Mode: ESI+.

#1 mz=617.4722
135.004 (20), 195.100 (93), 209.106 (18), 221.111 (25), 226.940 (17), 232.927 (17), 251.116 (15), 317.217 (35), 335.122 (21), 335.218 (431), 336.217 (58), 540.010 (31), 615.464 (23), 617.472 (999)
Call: C36H66NaO6+; most likely C36H66O6 as [M+Na]+. No structure assigned. Likely class: Fatty Acyls. This scan alone may not settle the call. RT 513 s.
Peak assignments: 135.004 C5H4NaO3+; 617.472 C36H66NaO6+ precursor

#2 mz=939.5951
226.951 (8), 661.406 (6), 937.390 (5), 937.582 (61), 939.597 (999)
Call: Best ion formula, uncertain: C51H88O13P+. This scan alone may not settle the call. RT 517 s.

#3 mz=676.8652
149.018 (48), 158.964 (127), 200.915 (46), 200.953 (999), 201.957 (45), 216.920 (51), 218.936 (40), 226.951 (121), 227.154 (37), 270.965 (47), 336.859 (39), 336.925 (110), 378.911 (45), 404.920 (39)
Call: Reads as inorganic or metal-containing ion. RT 523 s.

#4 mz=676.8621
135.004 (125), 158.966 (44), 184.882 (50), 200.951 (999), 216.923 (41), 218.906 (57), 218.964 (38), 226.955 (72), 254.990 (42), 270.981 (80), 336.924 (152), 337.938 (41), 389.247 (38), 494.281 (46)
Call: Reads as inorganic or metal-containing ion. This scan alone may not settle the call. RT 539 s.

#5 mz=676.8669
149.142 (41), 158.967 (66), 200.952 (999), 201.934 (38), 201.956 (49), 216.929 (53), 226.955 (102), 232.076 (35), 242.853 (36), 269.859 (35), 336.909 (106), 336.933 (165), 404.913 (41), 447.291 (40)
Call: Reads as inorganic or metal-containing ion. RT 541 s.

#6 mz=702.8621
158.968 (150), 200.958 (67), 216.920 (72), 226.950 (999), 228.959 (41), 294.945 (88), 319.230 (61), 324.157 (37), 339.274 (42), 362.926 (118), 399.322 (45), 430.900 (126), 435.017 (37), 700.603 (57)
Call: Reads as salt cluster ion (C10O10F15Na6+). RT 548 s.

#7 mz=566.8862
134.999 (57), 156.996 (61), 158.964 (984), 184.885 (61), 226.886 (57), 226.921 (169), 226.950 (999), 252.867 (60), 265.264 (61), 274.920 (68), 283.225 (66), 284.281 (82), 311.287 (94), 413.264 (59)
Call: Reads as salt cluster ion (C8O8F12Na5+). RT 551 s.

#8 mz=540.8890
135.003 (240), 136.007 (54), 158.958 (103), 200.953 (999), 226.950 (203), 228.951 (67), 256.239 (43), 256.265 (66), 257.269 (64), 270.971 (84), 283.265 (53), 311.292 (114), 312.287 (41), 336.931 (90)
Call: Reads as inorganic or metal-containing ion. RT 560 s.

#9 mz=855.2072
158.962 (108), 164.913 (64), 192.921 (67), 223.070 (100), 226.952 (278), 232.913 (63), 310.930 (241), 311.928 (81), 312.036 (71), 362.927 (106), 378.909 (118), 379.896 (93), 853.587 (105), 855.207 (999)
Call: Best ion formula, uncertain: C42H40NaO18+. This scan alone may not settle the call. RT 561 s.

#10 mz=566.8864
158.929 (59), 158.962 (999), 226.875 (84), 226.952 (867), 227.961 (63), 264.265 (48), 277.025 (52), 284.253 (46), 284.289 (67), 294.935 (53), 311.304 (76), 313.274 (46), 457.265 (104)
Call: Reads as inorganic or metal-containing ion. This scan alone may not settle the call. RT 562 s.

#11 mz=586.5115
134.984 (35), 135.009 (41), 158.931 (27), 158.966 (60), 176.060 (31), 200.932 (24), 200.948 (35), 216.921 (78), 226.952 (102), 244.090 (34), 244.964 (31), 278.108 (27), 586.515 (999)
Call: Best ion formula, uncertain: C38H68NO3+. This scan alone may not settle the call. RT 566 s.

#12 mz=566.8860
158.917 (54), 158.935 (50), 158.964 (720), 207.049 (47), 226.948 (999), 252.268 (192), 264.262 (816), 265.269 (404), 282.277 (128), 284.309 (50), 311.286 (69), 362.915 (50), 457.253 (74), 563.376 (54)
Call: Reads as salt cluster ion (C8O8F12Na5+). This scan alone may not settle the call. RT 568 s.

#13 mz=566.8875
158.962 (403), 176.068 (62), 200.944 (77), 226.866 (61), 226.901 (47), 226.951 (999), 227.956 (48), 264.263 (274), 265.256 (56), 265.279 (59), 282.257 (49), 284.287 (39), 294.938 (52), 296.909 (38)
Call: Reads as inorganic or metal-containing ion. This scan alone may not settle the call. RT 572 s.

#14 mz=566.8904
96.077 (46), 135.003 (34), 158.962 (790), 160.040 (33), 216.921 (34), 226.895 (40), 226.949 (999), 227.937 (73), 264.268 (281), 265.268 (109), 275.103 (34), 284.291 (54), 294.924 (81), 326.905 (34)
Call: Reads as inorganic or metal-containing ion. This scan alone may not settle the call. RT 574 s.

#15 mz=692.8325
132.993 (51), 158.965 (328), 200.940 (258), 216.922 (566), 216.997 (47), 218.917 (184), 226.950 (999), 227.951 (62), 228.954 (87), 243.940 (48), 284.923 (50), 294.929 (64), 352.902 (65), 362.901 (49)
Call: Reads as inorganic or metal-containing ion. RT 576 s.

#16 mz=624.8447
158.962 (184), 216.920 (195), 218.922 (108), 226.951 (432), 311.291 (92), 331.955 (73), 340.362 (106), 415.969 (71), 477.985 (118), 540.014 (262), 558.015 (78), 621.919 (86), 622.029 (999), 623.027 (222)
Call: Reads as inorganic or metal-containing ion. This scan alone may not settle the call. RT 576 s.

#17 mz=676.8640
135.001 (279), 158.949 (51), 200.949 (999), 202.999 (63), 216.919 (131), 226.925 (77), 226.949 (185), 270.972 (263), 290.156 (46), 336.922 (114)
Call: Reads as inorganic or metal-containing ion. RT 578 s.

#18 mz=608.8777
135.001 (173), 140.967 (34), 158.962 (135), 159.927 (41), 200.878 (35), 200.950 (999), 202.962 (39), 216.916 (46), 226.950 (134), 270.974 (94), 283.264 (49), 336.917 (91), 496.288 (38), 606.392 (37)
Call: Reads as inorganic or metal-containing ion. RT 582 s.

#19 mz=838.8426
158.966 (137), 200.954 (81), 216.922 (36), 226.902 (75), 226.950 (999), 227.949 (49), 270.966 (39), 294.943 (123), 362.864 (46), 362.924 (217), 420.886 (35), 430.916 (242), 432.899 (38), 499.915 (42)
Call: Reads as salt cluster ion (C12H8O20F6Na11+). RT 583 s.

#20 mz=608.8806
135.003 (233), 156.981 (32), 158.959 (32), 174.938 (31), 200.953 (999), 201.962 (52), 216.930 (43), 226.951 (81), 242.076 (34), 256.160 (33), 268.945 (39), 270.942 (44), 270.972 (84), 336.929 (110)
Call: Reads as inorganic or metal-containing ion. RT 584 s.

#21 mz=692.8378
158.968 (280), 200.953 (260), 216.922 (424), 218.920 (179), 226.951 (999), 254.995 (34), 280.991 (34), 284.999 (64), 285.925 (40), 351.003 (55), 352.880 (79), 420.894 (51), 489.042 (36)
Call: Reads as inorganic or metal-containing ion. RT 586 s.

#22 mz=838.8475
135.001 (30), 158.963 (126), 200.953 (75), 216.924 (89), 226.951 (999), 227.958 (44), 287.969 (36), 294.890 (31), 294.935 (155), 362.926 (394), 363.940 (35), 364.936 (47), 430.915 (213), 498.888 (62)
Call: Reads as salt cluster ion (C12H8O20F6Na11+). RT 587 s.

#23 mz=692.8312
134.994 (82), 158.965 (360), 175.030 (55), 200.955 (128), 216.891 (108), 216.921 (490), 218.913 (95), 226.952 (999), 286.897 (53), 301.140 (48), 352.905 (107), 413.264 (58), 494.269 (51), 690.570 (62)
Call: Reads as inorganic or metal-containing ion. RT 587 s.

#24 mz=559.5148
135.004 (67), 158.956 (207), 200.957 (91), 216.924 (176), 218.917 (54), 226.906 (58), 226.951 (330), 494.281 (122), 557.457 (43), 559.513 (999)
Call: Reads as inorganic or metal-containing ion. This scan alone may not settle the call. RT 591 s.

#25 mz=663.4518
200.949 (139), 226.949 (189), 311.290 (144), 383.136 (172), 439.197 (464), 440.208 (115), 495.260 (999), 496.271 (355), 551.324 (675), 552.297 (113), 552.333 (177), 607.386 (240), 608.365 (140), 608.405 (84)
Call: Likely Tris(2,4-di-tert-butylphenyl)phosphate, CC(C)(C)c1ccc(OP(=O)(Oc2ccc(C(C)(C)C)cc2C(C)(C)C)Oc2ccc(C(C)(C)C)cc2C(C)(C)C)c(C(C)(C)C)c1 (C42H63O4P, [M+H]+). Likely class: Organic phosphoric acids and derivatives. RT 592 s.
Candidates for C42H63O4P [M+H]+, with the chance of each: Tris(2,4-di-tert-butylphenyl)phosphate, CC(C)(C)c1ccc(OP(=O)(Oc2ccc(C(C)(C)C)cc2C(C)(C)C)Oc2ccc(C(C)(C)C)cc2C(C)(C)C)c(C(C)(C)C)c1, p=80%; not listed, p=20%
Peak assignments: 383.136 C22H24O4P+; 439.197 C26H32O4P+; 495.260 C30H40O4P+ (loss of C12H24); 551.324 C34H48O4P+ (loss of C8H16); 607.386 C38H56O4P+ (loss of C4H8)

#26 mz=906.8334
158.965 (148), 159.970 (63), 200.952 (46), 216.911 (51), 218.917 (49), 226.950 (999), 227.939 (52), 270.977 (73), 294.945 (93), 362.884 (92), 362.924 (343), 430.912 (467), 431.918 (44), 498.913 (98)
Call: Reads as salt cluster ion (C13H13O26Na14+). This scan alone may not settle the call. RT 603 s.

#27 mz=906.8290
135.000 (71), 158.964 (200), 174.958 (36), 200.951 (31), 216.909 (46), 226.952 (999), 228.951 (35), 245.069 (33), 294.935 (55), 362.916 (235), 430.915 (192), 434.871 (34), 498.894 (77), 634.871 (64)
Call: Reads as salt cluster ion (C13H13O26Na14+). This scan alone may not settle the call. RT 604 s.

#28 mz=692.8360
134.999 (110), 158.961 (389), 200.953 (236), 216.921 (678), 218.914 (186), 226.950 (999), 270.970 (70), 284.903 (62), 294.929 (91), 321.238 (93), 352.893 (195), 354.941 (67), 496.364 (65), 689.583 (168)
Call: Reads as inorganic or metal-containing ion. RT 604 s.

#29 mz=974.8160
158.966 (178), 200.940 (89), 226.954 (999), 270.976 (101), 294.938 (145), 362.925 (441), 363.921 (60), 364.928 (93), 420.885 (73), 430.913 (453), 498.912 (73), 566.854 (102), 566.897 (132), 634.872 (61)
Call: Best ion formula, uncertain: C63H108NO6+. This scan alone may not settle the call. Some main peaks are unassigned, so the spectrum may be mixed. RT 606 s.

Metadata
Source given for the study: animalia
Instrument: maXis
Preparation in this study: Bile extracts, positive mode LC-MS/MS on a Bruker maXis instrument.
Method: positive mode LC-MS/MS, maXis
Material: bile
Study: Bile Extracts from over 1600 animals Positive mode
